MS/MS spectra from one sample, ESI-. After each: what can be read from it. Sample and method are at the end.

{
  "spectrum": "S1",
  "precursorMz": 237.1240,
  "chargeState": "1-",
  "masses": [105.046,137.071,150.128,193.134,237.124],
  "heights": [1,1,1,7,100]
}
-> C12H17N2O3-; most likely C12H18N2O3 as [M-H]-. No structure assigned. Retention time: 6.5 min. CE 35.
Peaks:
- 237.124 C12H17N2O3- precursor
- 193.134 C11H17N2O- loss of CO2
- 137.071 C7H9N2O- loss of C5H8O2
- 105.046 C6H5N2- loss of C6H12O3
Candidates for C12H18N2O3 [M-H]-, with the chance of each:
- Secobarbital, C=CCC1(C(C)CCC)C(O)=NC(=O)N=C1O, p=0.41
- Flutimide, CC(C)C=C1N=C(CC(C)C)C(=O)N(O)C1=O, p=0.04
- something else, p=0.55

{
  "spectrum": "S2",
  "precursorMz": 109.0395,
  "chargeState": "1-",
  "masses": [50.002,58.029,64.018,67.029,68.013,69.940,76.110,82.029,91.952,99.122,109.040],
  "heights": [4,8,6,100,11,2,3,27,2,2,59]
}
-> Neutral losses: HCN to 82.029, C2H2O to 67.029. No confident formula. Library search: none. Retention time: 6.5 min. CE 35.

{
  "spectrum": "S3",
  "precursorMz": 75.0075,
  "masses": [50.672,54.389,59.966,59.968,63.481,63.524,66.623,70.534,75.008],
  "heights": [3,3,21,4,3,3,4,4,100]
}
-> Likely inorganic or metal-containing ion. A better scan would help confirm this. Retention time: 6.6 min. CE 35.

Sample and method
MS platform: Q Exactive
Preparation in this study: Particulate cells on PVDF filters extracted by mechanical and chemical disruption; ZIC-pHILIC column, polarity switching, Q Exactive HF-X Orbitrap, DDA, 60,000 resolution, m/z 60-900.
Dose: 90 nM
Latitude and longitude as deposited: 48.15 N, 123.01 W
Setting: Puget Sound seawater, 8 m depth, summer
Method: HILIC negative mode DDA
Treatment: 13C7,15N-labelled homarine
Time: 24 hours
Material: marine particulate matter on filter
Project: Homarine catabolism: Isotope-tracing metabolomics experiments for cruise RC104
